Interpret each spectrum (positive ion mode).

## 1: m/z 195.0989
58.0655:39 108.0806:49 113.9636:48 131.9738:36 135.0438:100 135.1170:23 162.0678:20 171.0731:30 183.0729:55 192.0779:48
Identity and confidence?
Small ions: 58.0655 C3H8N+. Retention 198 s.

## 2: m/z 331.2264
95.0855:26[C7H11+] 107.0854:33[C8H11+] 130.0649:32 149.0959:64[C10H13O+] 164.1069:100 209.1042:33 269.1896:56[C19H25O+] 287.1998:23[C19H27O2+] 315.1951:34[C20H27O3+] 315.2302:25
What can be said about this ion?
Ion formula probably C21H31O3+. (p = 0.80). Retention 208 s.
Possible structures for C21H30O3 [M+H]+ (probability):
  14% Furospongin 1, CC(=CCCc1ccoc1)CC(O)CC(C)CCCc1ccoc1
  4% COC(=O)C1(C)CCCC2(C)C3Cc4occc4C(C)C3CCC12
  4% C=C1CCC2C(C)(C(=O)OC)CCCC2(C)C1CCc1ccoc1
  78% other

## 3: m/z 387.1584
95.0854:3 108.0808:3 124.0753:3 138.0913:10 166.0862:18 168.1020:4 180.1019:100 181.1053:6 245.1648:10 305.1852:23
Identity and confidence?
Candidate ion formulas, none certain: C17H27N2O6S+, score 0.59. The first would be C17H26N2O6S as [M+H]+. Under C17H27N2O6S+: main product ions: 305.1852 C17H25N2O3+, 245.1648 C15H21N2O+, 180.1019 C10H14NO2+, 168.1020 C9H14NO2+, 166.0862 C9H12NO2+, 138.0913 C8H12NO+. Retention 199 s.

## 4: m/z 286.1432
56.9652:7 93.0699:6[C7H9+] 95.0855:5[C7H11+] 107.0491:21[C7H7O+ hydroxybenzyl] 107.0857:3 121.0648:100[C8H9O+] 138.0913:39[C8H12NO+] 203.1020:3 212.1062:3 286.1432:17[C17H20NO3+ (precursor)]
Annotation?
Likely 3-(4-hydroxyphenyl)-N-[2-(4-hydroxyphenyl)ethyl]propanamide, O=C(CCc1ccc(O)cc1)NCCc1ccc(O)cc1 (C17H19NO3, [M+H]+). Likely class: Phenols. (p = 0.71). Retention 198 s.
Possible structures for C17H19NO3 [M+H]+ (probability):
  71% 3-(4-hydroxyphenyl)-N-[2-(4-hydroxyphenyl)ethyl]propanamide, O=C(CCc1ccc(O)cc1)NCCc1ccc(O)cc1
  29% other

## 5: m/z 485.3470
69.0702:65[C5H9+] 115.0753:100[C6H11O2+] 195.1375:54[C12H19O2+] 213.1480:68[C12H21O3+] 253.1948:39[C19H25+] 271.2052:40 281.2260:49 299.2361:45 395.2946:39[C27H39O2+] 413.3050:50[C27H41O3+]
What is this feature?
Ion C27H49O7+, likely [M+H]+ of C27H48O7; structure open. (p = 0.77). Retention 200 s.

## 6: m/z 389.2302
95.0855:10[C7H11+] 121.1011:9[C9H13+] 145.1012:11[C11H13+] 147.1166:10[C11H15+] 159.1167:11[C12H15+] 335.2377:14 353.2488:34 371.2211:18 371.2590:17 389.2305:100[C21H34NaO5+ (precursor)]
Best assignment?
Ion formula probably C21H34NaO5+. This scan alone may not settle the call. (p = 0.83). Retention 207 s.

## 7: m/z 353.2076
95.0856:9[C7H11+] 110.0599:10[C6H8NO+] 138.0912:26[C8H12NO+] 140.1068:15[C8H14NO+] 170.1175:100[C9H16NO2+] 184.0970:12[C9H14NO3+] 196.0965:11[C10H14NO3+] 211.0962:8[C11H15O4+] 335.1964:13[C18H27N2O4+] 353.2063:28[C18H29N2O5+ (precursor)]
What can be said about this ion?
Ion formula probably C18H29N2O5+. This scan alone may not settle the call. (p = 0.84). Retention 201 s.

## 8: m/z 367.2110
95.0855:24[C7H11+] 105.0699:29[C8H9+] 119.0856:21[C9H11+] 147.1169:47[C11H15+] 227.1428:26 245.1537:26[C16H21O2+] 291.1584:75[C17H23O4+] 331.2269:34 349.2402:47 367.2107:100[C20H31O6+ (precursor)]
What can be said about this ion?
Ion formula C20H31O6+; adduct and structure open. This scan alone may not settle the call. (p = 0.91). Retention 199 s.

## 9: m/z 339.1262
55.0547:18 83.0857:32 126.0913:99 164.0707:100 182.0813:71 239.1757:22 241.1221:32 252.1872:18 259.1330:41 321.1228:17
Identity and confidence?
Small ions: 126.0913 C7H12NO+, 83.0857 C6H11+, 55.0547 C4H7+. Retention 209 s.

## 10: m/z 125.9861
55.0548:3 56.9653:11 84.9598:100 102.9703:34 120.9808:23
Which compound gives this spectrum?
Probably not a sample metabolite as such: calcium adduct ion, CaC3H4NO2+. (p = 0.65). Retention 198 s.

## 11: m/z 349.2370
81.0700:13[C6H9+] 95.0855:13[C7H11+] 107.0855:11[C8H11+] 147.1167:15[C11H15+] 159.1170:11[C12H15+] 267.2104:12[C20H27+] 295.2041:11 313.2149:23[C21H29O2+] 331.2264:13[C21H31O3+] 349.2375:100[C21H33O4+ (precursor)]
Annotation?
Tentatively Alfadolone, CC12CC(=O)C3C(CCC4CC(O)CCC43C)C1CCC2C(=O)CO (C21H32O4, [M+H]+). Likely class: Steroids and steroid derivatives. (p = 0.53). Retention 206 s.
Possible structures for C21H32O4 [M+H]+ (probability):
  53% Alfadolone, CC12CC(=O)C3C(CCC4CC(O)CCC43C)C1CCC2C(=O)CO
  8% CC(=O)C1(O)CCC2C3CCC4CC(O)CCC4(C)C3C(=O)CC21C
  39% other

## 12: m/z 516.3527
113.0960:7[C7H13O+] 157.1012:6[C12H13+] 251.1796:15[C19H23+] 363.2681:14 381.2800:17[C26H37O2+] 409.2736:75 410.2776:9 427.2840:100[C27H39O4+] 428.2875:13 445.2950:41[C27H41O5+]
What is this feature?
Ion C27H50NO8+, likely [M+NH4]+ of C27H46O8; structure open. Likely class: Steroids and steroid derivatives. (p = 0.88). Retention 209 s.

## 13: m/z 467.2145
81.0700:3[C6H9+] 107.0853:2[C8H11+] 109.1012:5[C8H13+] 145.1013:3[C11H13+] 251.1792:2[C19H23+] 377.2836:5 395.2948:12 413.3055:11 431.3167:4 467.2150:100[C24H32N2NaO6+ (precursor)]
Best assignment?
Ion formula probably C24H32N2NaO6+. Another ion of the same compound would help confirm this. (p = 0.88). Retention 205 s.

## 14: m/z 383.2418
95.0855:13[C7H11+] 107.0855:12[C8H11+] 121.1011:35[C9H13+] 135.1168:13[C10H15+] 149.1326:13[C11H17+] 180.1018:100 181.1055:23 229.1952:12[C17H25+] 289.2152:13[C19H29O2+] 317.2106:12[C20H29O3+]
What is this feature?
Ion formula probably C21H35O6+. Another ion of the same compound would help confirm this. (p = 0.78). Retention 203 s.

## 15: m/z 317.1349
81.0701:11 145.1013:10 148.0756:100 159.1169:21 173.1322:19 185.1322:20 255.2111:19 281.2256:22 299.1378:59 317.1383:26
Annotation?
Ion formula probably C16H22NaO5+. This scan alone may not settle the call. Much of the strong signal is not assigned to this ion. Retention 200 s.

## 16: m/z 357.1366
97.0649:7[C6H9O+] 169.1013:7[C13H13+] 171.1167:21[C13H15+] 173.0961:7[C12H13O+] 211.1480:14[C16H19+] 217.1222:7[C14H17O2+] 229.1586:75[C16H21O+] 275.1638:100[C17H23O3+] 276.1659:9 339.2321:7
What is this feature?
Ion formula probably C17H25O6S+. This scan alone may not settle the call. (p = 0.59). Retention 215 s.

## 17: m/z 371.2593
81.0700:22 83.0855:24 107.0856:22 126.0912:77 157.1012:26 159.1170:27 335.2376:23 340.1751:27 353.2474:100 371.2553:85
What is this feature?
Neutral losses: 2 H2O to 335.2376. Small ions: 159.1170 C12H15+, 157.1012 C12H13+, 126.0912 C7H12NO+, 107.0856 C8H11+, 83.0855 C6H11+, 81.0700 C6H9+. Retention 217 s.

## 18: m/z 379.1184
83.0857:1[C6H11+] 107.0852:1[C8H11+] 126.0914:1 199.1112:1[C14H15O+] 259.1327:5 281.1131:1 297.1820:1 299.1248:11[C16H20NaO4+] 361.1076:3[C17H22NaO5S+] 379.1186:100[C17H24NaO6S+ (precursor)]
What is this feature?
Ion formula probably C17H24NaO6S+. (p = 0.62). Retention 208 s.

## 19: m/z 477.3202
67.0545:20[C5H7+] 81.0700:30[C6H9+] 95.0856:25[C7H11+] 107.0855:36[C8H11+] 109.1011:100[C8H13+] 140.0679:24 247.1311:24 261.1475:59[C16H21O3+] 441.3093:22 459.3165:43
Annotation?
Ion formula probably C28H45O6+. (p = 0.51). Retention 203 s.

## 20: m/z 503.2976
109.1011:4[C8H13+] 251.1784:5[C19H23+] 377.2849:11 378.2876:6[C25H39NaO+•] 395.2948:20 396.2993:11[C25H41NaO2+•] 413.3056:13 414.3083:8 485.2863:8[C27H42NaO6+] 503.2973:100[C27H44NaO7+ (precursor)]
Annotation?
Ion C27H44NaO7+, likely [M+Na]+ of C27H44O7; structure open. (p = 0.89). Retention 202 s.
Possible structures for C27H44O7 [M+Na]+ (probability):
  11% Ecdysterone, CC(C)(O)CCC(O)C(C)(O)C1CCC2(O)C3=CC(=O)C4CC(O)C(O)CC4(C)C3CCC12C
  10% 25S-Inokosterone, CC(CO)CCC(O)C(C)(O)C1CCC2(O)C3=CC(=O)C4CC(O)C(O)CC4(C)C3CCC12C
  9% CC(C(O)CCC(C)(C)O)C1CCC2(O)C3=CC(=O)C4(O)CC(O)C(O)CC4(C)C3CCC12C
  8% Ajugasterone C, CC(C)CCC(O)C(C)(O)C1CCC2(O)C3=CC(=O)C4CC(O)C(O)CC4(C)C3C(O)CC12C
  4% CC(CCCC(C)(O)C(O)O)C1CCC2(O)C3=CC(=O)C4CC(O)C(O)CC4(C)C3CCC12C
  58% other

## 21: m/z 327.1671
81.0700:3 126.0913:5[C7H12NO+] 148.0733:38[C7H11NNaO+] 160.0756:16[C10H10NO+] 161.0793:14 184.0729:4 202.0838:100[C10H13NNaO2+] 203.0868:8 327.1674:29[C17H24N2NaO3+ (precursor)]
Identity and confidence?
Ion formula probably C17H24N2NaO3+. (p = 0.69). Retention 195 s.

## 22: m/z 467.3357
81.0701:37[C6H9+] 89.0598:100 93.0698:28[C7H9+] 99.0804:29[C6H11O+] 107.0855:35[C8H11+] 133.0858:54 141.0910:31[C8H13O2+] 281.2259:32 395.2944:66[C27H39O2+] 413.3061:71[C27H41O3+]
What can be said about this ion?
Ion C27H47O6+, likely [M+H]+ of C27H46O6; structure open. Likely class: Steroids and steroid derivatives. This scan alone may not settle the call. (p = 0.83). Retention 207 s.

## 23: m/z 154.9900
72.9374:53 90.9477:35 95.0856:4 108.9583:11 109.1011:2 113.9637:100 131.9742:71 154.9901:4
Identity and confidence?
Reads as inorganic or metal-containing ion. (p = 0.80). Retention 206 s.

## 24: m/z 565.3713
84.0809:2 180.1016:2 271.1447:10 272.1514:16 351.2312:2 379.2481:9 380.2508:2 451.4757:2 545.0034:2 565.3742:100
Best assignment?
Small ions: 84.0809 C5H10N+. Retention 213 s.

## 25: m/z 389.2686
95.0853:25[C7H11+] 107.0854:17[C8H11+] 121.1011:14[C9H13+] 123.0805:13[C8H11O+] 145.1012:12[C11H13+] 157.1014:13[C12H13+] 159.1166:14[C12H15+] 335.2361:19[C24H31O+] 353.2481:100[C24H33O2+] 371.2585:55[C24H35O3+]
What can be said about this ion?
[M+H-2H2O]+ of C24H40O6; probably CC(CCC(=O)O)C1CCC2C3C(O)C(O)C4CC(O)CCC4(C)C3CC(O)C12C or a near isomer. Likely class: Steroids and steroid derivatives. (p = 0.81). Retention 202 s.
Possible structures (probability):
  11% 3beta,7alpha,12alpha-Trihydroxychol-5-en-24-oic Acid, CC(CCC(=O)O)C1CCC2C3C(O)C=C4CC(O)CCC4(C)C3CC(O)C12C as [M+H-H2O]+
  5% CC(CCC(=O)O)C1CCC2C3C(O)C(O)C4CC(O)CCC4(C)C3CC(O)C12C as [M+H-2H2O]+
  4% CC(CCC(=O)O)C1CCC2C3C(=O)C(O)C4CC(O)CCC4(C)C3CCC12C as [M+H-H2O]+
  80% other

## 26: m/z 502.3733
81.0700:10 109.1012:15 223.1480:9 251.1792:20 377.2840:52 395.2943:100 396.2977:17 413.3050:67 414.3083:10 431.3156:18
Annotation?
Ion C27H52NO7+, likely [M+NH4]+ of C27H48O7; structure open. Much of the strong signal is not assigned to this ion. Retention 204 s.

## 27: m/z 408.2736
81.0699:27[C6H9+] 121.1012:22[C9H13+] 133.1012:18[C10H13+] 135.1165:19[C10H15+] 145.1013:22[C11H13+] 147.1167:44[C11H15+] 159.1170:24[C12H15+] 161.1328:22[C12H17+] 255.2106:86[C19H27+] 273.2208:100[C19H29O+]
Best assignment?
Ion C23H38NO5+, likely [M+NH4]+ of C23H34O5; structure open. (p = 0.78). Retention 215 s.

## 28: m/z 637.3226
271.1437:5[C16H19N2O2+] 285.1589:2 329.1492:2 343.1652:36[C19H23N2O4+] 344.1729:100[C19H24N2O4+•] 345.1769:8 469.2568:9 512.2384:7[C27H34N3O7+] 637.3230:27[C34H45N4O8+ (precursor)]
Identity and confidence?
Ion formula probably C34H45N4O8+. Another ion of the same compound would help confirm this. (p = 0.77). Retention 214 s.

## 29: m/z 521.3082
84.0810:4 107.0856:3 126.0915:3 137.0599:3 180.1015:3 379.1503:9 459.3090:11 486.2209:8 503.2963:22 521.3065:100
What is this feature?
Small ions: 126.0915 C7H12NO+, 107.0856 C8H11+, 84.0810 C5H10N+. Commonly read as 84.0810 (lysine or pipecolate immonium), though other structures fit. Retention 210 s.

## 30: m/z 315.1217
105.0698:6[C8H9+] 107.0491:23[C7H7O+] 123.0440:22[C7H7O2+] 133.0647:100[C9H9O+] 134.0681:5 145.0648:9[C10H9O+] 149.0597:23[C9H9O2+] 165.0546:10[C9H9O3+] 279.1010:14[C18H15O3+] 297.1115:15[C18H17O4+]
Identity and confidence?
[M+H]+ of C18H18O5; a weak lead is 6-Hydroxyenterolactone, O=C1OCC(Cc2cccc(O)c2)C1Cc1cc(O)ccc1O or something close to it. Likely class: Furanoid lignans. (p = 0.52). Retention 213 s.
Possible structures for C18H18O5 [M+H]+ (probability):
  26% 5-Hydroxyenterolactone, O=C1OCC(Cc2cccc(O)c2)C1Cc1cc(O)cc(O)c1
  10% 4'-Hydroxyenterolactone, O=C1OCC(Cc2ccc(O)c(O)c2)C1Cc1cccc(O)c1
  8% 4-Hydroxyenterolactone, O=C1OCC(Cc2cccc(O)c2)C1Cc1ccc(O)c(O)c1
  4% 6'-Hydroxyenterolactone, O=C1OCC(Cc2cc(O)ccc2O)C1Cc1cccc(O)c1
  4% 6-Hydroxyenterolactone, O=C1OCC(Cc2cccc(O)c2)C1Cc1cc(O)ccc1O
  48% other

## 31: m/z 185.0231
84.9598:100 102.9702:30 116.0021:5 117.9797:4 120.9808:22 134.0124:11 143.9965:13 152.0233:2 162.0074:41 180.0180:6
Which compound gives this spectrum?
Probably not a sample metabolite as such: calcium adduct ion, CaC5H9N2O3+. (p = 0.93). Retention 212 s.

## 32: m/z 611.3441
124.0755:7[C7H10NO+] 166.0860:17[C9H12NO2+] 180.1015:12[C10H14NO2+] 285.1589:5[C17H21N2O2+] 345.1808:100[C19H25N2O4+] 346.1832:10 470.2643:50[C26H36N3O5+] 471.2677:6 486.2589:33[C26H36N3O6+] 611.3432:76[C33H47N4O7+ (precursor)]
Best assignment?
Ion C33H47N4O7+, likely [M+H]+ of C33H46N4O7; structure open. Likely class: Tetrapyrroles and derivatives. (p = 0.88). Retention 211 s.
Possible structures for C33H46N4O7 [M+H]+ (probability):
  9% CCC1C(C=C2NC(Cc3[nH]c(CC4NC(=O)C(C(C)O)=C4C)c(C)c3CCC(=O)O)=C(CCC(=O)O)C2C)NC(=O)C1C
  7% CCC1C(CC2=NC(Cc3[nH]c(CC4NC(=O)C(CCO)=C4C)c(C)c3CCC(=O)O)C(CCC(=O)O)=C2C)NC(=O)C1C (in silico)
  4% CCC1=C(C)C(Cc2[nH]c(Cc3[nH]c(CC4NC(=O)C(C)C4CCO)c(C)c3CCC(=O)O)c(CCC(=O)O)c2C)NC1=O (in silico)
  80% other

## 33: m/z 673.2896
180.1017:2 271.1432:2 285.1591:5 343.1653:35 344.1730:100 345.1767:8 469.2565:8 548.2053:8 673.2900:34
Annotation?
Candidate ion formulas, none certain: C41H41N2O7+, score 0.17. Retention 206 s.

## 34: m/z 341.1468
83.0858:3[C6H11+] 119.0856:2[C9H11+] 126.0913:7[C7H12NO+] 131.0853:2[C10H11+] 133.1012:2[C10H13+] 180.0478:13 198.0583:11 217.0709:43[C10H12NNaO3+•] 313.1508:5[C16H22N2NaO3+] 341.1476:100[C17H22N2NaO4+ (precursor)]
Which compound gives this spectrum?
Ion formula probably C17H22N2NaO4+. This scan alone may not settle the call. (p = 0.69). Retention 211 s.

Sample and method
Organism: Rattus norvegicus
MS platform: maXis
Study design: Fecal metabolomics of male F344 rats fed a control diet or a prebiotic Test diet, sampled at postnatal days 70 and 91. Some rats were exposed to inescapable tail shock stress before the second sampling. The study asks whether diet and stress change the fecal metabolome.
Sample: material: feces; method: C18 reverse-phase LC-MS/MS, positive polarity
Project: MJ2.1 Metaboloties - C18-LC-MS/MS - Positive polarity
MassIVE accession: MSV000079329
